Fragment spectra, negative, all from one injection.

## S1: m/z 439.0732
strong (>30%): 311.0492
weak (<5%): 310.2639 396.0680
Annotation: Tentative composition C22H17Cl2N4O2-. The spectrum may be mixed. tR 17.4 min. CE 35.

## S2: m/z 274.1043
strong (>30%): 145.0415 [C8H5N2O- (loss of C2H11NO5)] 228.0786 230.0468 256.0945 [C10H14N3O5- (loss of H2O)]
medium (5-30%): 127.9672 158.0352 202.0323 257.1819
weak (<5%): 218.1541 238.0387
Annotation: Tentative composition C10H16N3O6-. Class: Carboxylic acids and derivatives. Estimated probability 0.71. tR 17.4 min. CE 35.
Structure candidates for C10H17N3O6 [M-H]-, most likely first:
  gamma-Glutamylglutamine, NC(=O)CCC(NC(=O)CCC(N)C(=O)O)C(=O)O 0.44
  Glu-Ala-Gly, CC(NC(=O)C(N)CCC(=O)O)C(=O)NCC(=O)O 0.05
  Norophthalmic acid, CC(NC(=O)CCC(N)C(=O)O)C(=O)NCC(=O)O 0.03
  other 0.48

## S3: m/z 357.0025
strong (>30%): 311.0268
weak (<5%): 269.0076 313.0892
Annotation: Tentative formulas, best first: C18H11Cl2N2S- (68% of fragment height). tR 17.5 min. CE 35.

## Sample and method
Listed for the study as a whole: Petroselinum crispum, blank sample
MS platform: LTQ-FT (Thermo Fisher Scientific)
Sample: treatment: cultivation shelf grown; cultivar: Paramount; organism: Petroselinum crispum
Data set: LC-MS analysis of parsley
